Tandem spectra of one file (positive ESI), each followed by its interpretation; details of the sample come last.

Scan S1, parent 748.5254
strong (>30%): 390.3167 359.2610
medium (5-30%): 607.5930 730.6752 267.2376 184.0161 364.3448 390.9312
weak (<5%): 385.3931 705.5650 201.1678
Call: Tentative composition C43H75NO7P+. Confidence 0.71. Elutes at 2582 s.
Peak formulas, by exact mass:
184.0161 = C7H7NO3P+
359.2610 = C26H33N+•
390.3167 = C28H40N+

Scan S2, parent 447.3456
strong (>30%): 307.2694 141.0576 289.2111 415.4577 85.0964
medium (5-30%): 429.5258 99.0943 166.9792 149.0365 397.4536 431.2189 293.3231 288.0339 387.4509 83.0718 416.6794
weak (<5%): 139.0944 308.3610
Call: Tentative composition C28H47O4+. Some main peaks are unassigned, so the spectrum may be mixed. Elutes at 2583 s.

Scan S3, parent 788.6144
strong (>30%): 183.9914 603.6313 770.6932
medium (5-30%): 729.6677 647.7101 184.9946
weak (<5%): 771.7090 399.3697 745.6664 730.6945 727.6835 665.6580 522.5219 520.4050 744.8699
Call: Tentative composition C44H87NO8P+. Confidence 0.58. Elutes at 2619 s.
Peak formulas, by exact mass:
183.9914 = C7H5O4P+•

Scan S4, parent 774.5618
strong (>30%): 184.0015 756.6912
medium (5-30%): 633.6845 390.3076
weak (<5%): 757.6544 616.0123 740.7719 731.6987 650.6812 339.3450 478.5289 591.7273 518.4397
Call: Tentative composition C42H81NO9P+. Elutes at 2659 s.

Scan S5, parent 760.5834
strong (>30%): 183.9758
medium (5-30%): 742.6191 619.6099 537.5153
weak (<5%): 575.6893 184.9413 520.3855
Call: Tentative composition C42H83NO8P+. Confidence 0.78. Elutes at 2665 s.

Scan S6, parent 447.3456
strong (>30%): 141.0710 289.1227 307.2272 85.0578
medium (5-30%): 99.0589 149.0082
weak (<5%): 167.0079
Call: C28H47O4+; most likely C28H46O4 as [M+H]+. No structure assigned. Elutes at 2706 s.

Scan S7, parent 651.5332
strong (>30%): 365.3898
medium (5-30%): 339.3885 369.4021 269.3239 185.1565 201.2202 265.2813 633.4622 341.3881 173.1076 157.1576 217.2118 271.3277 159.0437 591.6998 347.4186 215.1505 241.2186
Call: Tentative composition C43H71O4+. A better scan would help confirm this. Some main peaks are unassigned, so the spectrum may be mixed. Elutes at 2711 s.

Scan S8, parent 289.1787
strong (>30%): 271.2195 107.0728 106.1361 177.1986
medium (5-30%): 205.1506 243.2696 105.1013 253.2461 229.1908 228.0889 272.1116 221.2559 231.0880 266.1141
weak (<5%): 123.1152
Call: Tentative composition C18H25O3+. Another ion of the same compound would help confirm this. Some main peaks are unassigned, so the spectrum may be mixed. Elutes at 2721 s.

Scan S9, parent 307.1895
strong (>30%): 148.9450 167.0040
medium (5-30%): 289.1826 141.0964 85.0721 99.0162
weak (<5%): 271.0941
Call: Tentative composition C18H27O4+. A better scan would help confirm this. Some main peaks are unassigned, so the spectrum may be mixed. Elutes at 2730 s.

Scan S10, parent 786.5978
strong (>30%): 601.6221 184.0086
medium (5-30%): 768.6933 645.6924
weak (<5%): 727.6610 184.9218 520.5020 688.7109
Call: Tentative composition C44H85NO8P+. Elutes at 2771 s.

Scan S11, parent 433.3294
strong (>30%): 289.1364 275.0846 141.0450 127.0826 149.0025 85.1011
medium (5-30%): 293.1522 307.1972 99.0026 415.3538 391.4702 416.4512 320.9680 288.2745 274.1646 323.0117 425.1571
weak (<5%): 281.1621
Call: Tentative composition C27H45O4+. A better scan would help confirm this. Some main peaks are unassigned, so the spectrum may be mixed. Elutes at 2794 s.

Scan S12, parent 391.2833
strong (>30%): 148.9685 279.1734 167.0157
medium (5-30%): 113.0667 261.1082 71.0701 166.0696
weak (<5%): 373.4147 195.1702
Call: Tentative composition C24H39O4+. A better scan would help confirm this. Some main peaks are unassigned, so the spectrum may be mixed. Elutes at 2837 s.

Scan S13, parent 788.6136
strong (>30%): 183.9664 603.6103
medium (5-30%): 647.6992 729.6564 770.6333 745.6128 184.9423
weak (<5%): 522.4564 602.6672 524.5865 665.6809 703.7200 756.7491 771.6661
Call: Tentative composition C44H87NO8P+. Some main peaks are unassigned, so the spectrum may be mixed. Elutes at 2855 s.

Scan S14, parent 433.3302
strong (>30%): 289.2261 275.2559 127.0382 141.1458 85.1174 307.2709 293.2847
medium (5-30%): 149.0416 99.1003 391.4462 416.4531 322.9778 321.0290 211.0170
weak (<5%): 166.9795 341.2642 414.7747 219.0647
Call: Tentative composition C27H45O4+. Some main peaks are unassigned, so the spectrum may be mixed. Elutes at 2862 s.

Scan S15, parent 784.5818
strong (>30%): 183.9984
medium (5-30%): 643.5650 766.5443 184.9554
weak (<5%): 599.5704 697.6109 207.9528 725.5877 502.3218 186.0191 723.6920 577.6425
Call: Tentative composition C44H83NO8P+. Some main peaks are unassigned, so the spectrum may be mixed. Elutes at 2965 s.

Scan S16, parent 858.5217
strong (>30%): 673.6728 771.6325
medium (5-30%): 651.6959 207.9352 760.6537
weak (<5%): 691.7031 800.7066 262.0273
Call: Ion formula C46H78NNaO10P+; adduct and structure open. A better scan would help confirm this. Some main peaks are unassigned, so the spectrum may be mixed. Elutes at 2990 s.

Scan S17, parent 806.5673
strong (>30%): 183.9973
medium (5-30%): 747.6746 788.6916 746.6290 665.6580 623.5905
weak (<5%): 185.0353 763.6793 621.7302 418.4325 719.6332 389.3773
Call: Tentative composition C46H81NO8P+. Another ion of the same compound would help confirm this. Some main peaks are unassigned, so the spectrum may be mixed. Elutes at 3019 s.

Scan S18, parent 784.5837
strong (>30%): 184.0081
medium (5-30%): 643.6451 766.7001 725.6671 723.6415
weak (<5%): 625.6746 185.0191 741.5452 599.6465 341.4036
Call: Tentative composition C44H83NO8P+. Elutes at 3033 s.

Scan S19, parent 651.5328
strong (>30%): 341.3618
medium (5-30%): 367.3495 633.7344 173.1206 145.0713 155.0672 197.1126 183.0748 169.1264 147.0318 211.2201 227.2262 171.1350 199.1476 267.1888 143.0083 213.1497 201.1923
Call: Ion formula C43H71O4+; adduct and structure open. A better scan would help confirm this. Some main peaks are unassigned, so the spectrum may be mixed. Elutes at 3038 s.

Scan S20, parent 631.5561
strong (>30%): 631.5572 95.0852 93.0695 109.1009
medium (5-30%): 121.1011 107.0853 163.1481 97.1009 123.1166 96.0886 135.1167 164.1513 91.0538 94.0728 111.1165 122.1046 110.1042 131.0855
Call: Candidate ion formulas, none certain: C41H76O2P+ (score 0.82, explains 76%). The first would be C41H75O2P as [M+H]+. Low-mass fragments fit 163.1481 C12H19+, 135.1167 C10H15+, 131.0855 C10H11+, 123.1166 C9H15+, 121.1011 C9H13+, 111.1165 C8H15+, 109.1009 C8H13+, 107.0853 C8H11+, 97.1009 C7H13+, 95.0852 C7H11+, 93.0695 C7H9+, 91.0538 C7H7+. Commonly read as 91.0538 (benzyl or tropylium), though other structures fit. Elutes at 3038 s.

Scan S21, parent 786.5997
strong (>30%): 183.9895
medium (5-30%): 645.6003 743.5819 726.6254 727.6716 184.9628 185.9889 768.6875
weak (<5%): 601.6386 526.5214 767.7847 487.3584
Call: Tentative composition C44H85NO8P+. Some main peaks are unassigned, so the spectrum may be mixed. Elutes at 3064 s.

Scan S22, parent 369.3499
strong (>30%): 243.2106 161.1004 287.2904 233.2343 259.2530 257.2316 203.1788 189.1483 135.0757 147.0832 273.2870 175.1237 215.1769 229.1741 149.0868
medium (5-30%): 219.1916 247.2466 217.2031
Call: Ion formula C27H45+; adduct and structure open. A better scan would help confirm this. Some main peaks are unassigned, so the spectrum may be mixed. Elutes at 3071 s.

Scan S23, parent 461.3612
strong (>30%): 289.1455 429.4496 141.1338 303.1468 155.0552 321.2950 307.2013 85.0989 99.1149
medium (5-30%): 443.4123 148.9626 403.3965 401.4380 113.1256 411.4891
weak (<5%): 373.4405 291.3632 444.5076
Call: Tentative composition C29H49O4+. A better scan would help confirm this. Some main peaks are unassigned, so the spectrum may be mixed. Elutes at 3092 s.

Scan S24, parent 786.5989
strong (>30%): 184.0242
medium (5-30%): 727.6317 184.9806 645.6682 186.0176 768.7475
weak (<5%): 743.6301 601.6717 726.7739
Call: Tentative composition C44H85NO8P+. Confidence 0.71. Elutes at 3128 s.
Peak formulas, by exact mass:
184.0242 = C7H6NO5+

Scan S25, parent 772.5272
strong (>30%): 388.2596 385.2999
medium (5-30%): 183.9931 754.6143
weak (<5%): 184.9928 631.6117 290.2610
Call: Ion formula C45H75NO7P+; adduct and structure open. Class: Glycerophospholipids. A better scan would help confirm this. Confidence 0.94. Elutes at 3148 s.
Peak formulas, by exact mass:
388.2596 = C20H39NO4P+

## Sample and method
Organism: Papio anubis
Instrument: LTQ Orbitrap Velos (Thermo Scientific)
Sample metadata: material: fetal cardiac tissue
Study: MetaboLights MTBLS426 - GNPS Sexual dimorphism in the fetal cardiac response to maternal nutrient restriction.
